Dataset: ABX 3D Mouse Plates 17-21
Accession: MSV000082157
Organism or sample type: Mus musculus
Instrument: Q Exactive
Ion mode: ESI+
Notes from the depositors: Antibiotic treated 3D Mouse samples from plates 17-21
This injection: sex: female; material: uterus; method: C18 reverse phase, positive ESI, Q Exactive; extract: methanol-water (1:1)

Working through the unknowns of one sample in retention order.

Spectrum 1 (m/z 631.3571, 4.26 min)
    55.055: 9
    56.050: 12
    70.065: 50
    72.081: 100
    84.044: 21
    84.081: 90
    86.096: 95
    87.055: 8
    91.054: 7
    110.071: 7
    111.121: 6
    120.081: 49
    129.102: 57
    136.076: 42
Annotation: Small ions: 129.102 C6H13N2O+, 86.096 C5H12N+, 84.081 C5H10N+, 72.081 C4H10N+, 70.065 C4H8N+. Possible markers: 86.096 (leucine or isoleucine immonium), 84.081 (lysine or pipecolate immonium), 70.065 (proline immonium).

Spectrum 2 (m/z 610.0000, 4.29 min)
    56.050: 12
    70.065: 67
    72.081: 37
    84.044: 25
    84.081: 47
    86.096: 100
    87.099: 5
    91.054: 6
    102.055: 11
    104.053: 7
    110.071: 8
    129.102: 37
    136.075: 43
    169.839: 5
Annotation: Small ions: 129.102 C6H13N2O+, 86.096 C5H12N+, 84.081 C5H10N+, 72.081 C4H10N+, 70.065 C4H8N+. Possible markers: 84.081 (lysine or pipecolate immonium), 70.065 (proline immonium).

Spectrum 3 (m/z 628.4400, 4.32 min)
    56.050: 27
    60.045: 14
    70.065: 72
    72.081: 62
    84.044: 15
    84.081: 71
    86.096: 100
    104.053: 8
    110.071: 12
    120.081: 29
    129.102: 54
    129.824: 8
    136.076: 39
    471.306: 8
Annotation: Small ions: 129.102 C6H13N2O+, 86.096 C5H12N+, 84.081 C5H10N+, 72.081 C4H10N+, 70.065 C4H8N+. Possible markers: 86.096 (leucine or isoleucine immonium), 84.081 (lysine or pipecolate immonium), 70.065 (proline immonium).

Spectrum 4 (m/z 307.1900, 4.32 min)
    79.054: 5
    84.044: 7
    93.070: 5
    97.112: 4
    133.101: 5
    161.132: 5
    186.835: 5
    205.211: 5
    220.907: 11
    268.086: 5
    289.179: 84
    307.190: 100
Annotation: Mass differences fit H2O to 289.179. Fragment formulas: 289.179 C18H25O3+, 133.101 C10H13+. Ion formula probably C18H27O4+. Confidence 0.85.

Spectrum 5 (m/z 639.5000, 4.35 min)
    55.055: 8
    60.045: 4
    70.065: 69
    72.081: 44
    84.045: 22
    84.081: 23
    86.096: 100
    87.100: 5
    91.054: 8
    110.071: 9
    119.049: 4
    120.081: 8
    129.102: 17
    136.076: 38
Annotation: Small ions: 136.076 C8H10NO+, 86.096 C5H12N+, 84.081 C5H10N+, 72.081 C4H10N+, 70.065 C4H8N+. Possible markers: 136.076 (tyrosine immonium), 86.096 (leucine or isoleucine immonium), 84.081 (lysine or pipecolate immonium).

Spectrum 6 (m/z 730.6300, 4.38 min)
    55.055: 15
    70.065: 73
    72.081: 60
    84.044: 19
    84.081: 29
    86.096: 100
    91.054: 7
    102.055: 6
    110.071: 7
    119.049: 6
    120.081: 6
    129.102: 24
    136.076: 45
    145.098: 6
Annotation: Small ions: 136.076 C8H10NO+, 86.096 C5H12N+, 84.081 C5H10N+, 72.081 C4H10N+, 70.065 C4H8N+. Possible markers: 136.076 (tyrosine immonium), 86.096 (leucine or isoleucine immonium), 84.081 (lysine or pipecolate immonium). Ranked ion formulas (unconfirmed): C41H84N3O7+ (score 0.18, explains 92%).

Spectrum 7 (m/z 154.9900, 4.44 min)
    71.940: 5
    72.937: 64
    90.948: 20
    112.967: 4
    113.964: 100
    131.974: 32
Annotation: Reads as inorganic or metal-containing ion. Confidence 0.80.

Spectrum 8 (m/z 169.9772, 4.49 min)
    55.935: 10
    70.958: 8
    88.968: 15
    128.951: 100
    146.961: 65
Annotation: Reads as inorganic or metal-containing ion. Confidence 0.80.

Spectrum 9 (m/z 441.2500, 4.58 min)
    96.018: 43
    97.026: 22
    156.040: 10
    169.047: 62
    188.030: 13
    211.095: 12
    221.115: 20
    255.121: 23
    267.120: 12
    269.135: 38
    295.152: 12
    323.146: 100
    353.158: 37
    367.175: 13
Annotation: Ion formula probably C24H33N4O4+. This scan alone may not settle the call.

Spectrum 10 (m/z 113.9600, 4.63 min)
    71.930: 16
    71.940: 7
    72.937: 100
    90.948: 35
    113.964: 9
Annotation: Reads as inorganic or metal-containing ion. Confidence 0.80.

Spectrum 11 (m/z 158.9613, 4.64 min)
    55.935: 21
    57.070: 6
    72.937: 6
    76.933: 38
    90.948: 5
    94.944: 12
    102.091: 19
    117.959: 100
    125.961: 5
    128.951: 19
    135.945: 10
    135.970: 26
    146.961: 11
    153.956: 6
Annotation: Reads as inorganic or metal-containing ion. Confidence 0.80.

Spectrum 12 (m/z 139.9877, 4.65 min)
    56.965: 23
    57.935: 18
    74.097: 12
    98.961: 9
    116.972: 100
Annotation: Reads as inorganic or metal-containing ion. Confidence 0.80.

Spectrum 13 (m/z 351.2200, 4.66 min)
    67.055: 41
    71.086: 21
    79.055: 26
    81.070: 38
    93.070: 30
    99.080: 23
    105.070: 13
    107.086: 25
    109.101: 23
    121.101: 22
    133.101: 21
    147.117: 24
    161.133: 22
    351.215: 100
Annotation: Small ions: 107.086 C8H11+, 93.070 C7H9+, 81.070 C6H9+, 79.055 C6H7+, 67.055 C5H7+. Ranked ion formulas (unconfirmed): C17H35O5S+ (score 0.28, explains 92%); C20H32ClN2O+ (score 0.14, explains 100%).

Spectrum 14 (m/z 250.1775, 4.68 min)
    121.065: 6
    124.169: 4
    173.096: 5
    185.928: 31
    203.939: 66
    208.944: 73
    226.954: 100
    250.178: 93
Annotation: Reads as inorganic or metal-containing ion. Confidence 0.80.

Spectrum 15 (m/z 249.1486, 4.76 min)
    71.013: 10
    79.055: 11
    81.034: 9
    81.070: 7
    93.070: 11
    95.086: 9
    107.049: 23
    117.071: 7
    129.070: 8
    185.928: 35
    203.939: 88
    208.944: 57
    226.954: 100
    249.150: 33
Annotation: Ion formula C15H21O3+; adduct and structure open. This scan alone may not settle the call. Some main peaks are unassigned, so the spectrum may be mixed.

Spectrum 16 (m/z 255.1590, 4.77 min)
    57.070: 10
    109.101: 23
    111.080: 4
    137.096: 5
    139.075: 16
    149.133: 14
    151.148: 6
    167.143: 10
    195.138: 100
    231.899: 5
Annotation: Mass differences fit C2H4O2 to 195.138, C6H10O4 to 109.101. Ion C14H23O4+, likely [M+H]+ of C14H22O4; structure open. Confidence 0.89.

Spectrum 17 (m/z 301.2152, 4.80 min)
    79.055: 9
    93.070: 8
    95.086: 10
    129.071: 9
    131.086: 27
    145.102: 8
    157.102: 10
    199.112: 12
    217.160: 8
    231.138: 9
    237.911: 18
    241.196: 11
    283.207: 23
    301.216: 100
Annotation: Ion formula probably C20H29O2+. Confidence 0.84.

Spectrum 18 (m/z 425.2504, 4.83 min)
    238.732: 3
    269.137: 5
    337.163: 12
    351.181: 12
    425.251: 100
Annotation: Ion formula C21H38NaO7+; adduct and structure open. This scan alone may not settle the call. Confidence 0.96.

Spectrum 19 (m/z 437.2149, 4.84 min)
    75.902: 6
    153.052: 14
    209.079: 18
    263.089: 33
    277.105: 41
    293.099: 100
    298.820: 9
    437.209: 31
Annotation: Ion formula probably C21H34NaO8+. Confidence 0.75.
Candidates for C21H34O8 [M+Na]+, with the chance of each: CCC(C)C(=O)OC1CCC2(C(=O)OC(CC(C)(C)O)C(C)(C)O)CC1OC2=O: 11%; CCCCCCOC1C=C(COC(C)=O)C(=O)C2OC(C)(OC)C(C)(OC)OC12: 5%; CCC(C)C(=O)OC1CC(C(=O)OC(CC(C)(C)O)C(C)(C)O)C2CC1OC2=O: 4%; not listed: 80%

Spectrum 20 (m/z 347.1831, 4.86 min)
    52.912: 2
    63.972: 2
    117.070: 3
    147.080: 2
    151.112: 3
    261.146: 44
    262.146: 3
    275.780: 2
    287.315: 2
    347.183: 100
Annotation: Assigned ions: 261.146 C14H22NaO3+, 151.112 C10H15O+, 147.080 C10H11O+, 117.070 C9H9+. Ion formula probably C18H28NaO5+. Confidence 0.72.

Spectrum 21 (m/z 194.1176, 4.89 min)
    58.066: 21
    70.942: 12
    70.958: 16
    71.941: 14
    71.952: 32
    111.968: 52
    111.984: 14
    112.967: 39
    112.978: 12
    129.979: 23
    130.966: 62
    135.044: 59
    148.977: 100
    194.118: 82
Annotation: Mass differences fit C3H9N to 135.044. Ion formula C11H16NO2+; adduct and structure open. Some main peaks are unassigned, so the spectrum may be mixed.

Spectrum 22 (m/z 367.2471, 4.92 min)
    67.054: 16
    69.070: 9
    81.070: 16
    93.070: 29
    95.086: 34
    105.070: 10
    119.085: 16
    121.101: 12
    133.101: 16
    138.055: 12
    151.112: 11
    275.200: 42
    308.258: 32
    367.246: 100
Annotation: Small ions: 133.101 C10H13+, 95.086 C7H11+, 93.070 C7H9+, 81.070 C6H9+, 67.054 C5H7+.

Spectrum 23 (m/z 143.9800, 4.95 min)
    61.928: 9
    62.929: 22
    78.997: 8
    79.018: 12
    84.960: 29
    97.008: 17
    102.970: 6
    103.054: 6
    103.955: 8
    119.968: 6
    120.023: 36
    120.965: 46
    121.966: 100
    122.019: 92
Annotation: Reads as inorganic or metal-containing ion. Confidence 0.80.

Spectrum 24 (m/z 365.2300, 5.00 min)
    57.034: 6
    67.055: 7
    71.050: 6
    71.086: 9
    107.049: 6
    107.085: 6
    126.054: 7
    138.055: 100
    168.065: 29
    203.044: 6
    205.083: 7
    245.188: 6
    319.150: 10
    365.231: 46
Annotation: Small ions: 138.055 C7H8NO2+, 107.085 C8H11+, 71.086 C5H11+, 71.050 C4H7O+, 67.055 C5H7+.

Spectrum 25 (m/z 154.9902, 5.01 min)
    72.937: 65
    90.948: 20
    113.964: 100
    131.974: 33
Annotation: Reads as inorganic or metal-containing ion. Confidence 0.80.

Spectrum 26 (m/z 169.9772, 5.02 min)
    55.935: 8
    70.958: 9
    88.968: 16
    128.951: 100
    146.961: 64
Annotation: Reads as inorganic or metal-containing ion. Confidence 0.80.

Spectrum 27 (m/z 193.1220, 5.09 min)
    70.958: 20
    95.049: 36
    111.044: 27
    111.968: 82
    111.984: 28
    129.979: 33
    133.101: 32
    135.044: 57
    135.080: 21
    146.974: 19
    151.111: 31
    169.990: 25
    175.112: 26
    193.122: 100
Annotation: Mass differences fit H2O to 175.112, C2H2O to 151.111, C2H4O2 to 133.101. Ion formula C12H17O2+; adduct and structure open. Confidence 0.99.

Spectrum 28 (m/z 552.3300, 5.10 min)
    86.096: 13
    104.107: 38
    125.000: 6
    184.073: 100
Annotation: A weak lead: LPC 18:2;O2, C26H50NO9P, [M+H]+. Confidence 0.91.

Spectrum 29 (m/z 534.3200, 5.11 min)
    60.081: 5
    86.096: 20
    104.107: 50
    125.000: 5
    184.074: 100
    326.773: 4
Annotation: Probably PC 18:2, C26H48NO8P, as [M+H]+. Confidence 0.88.
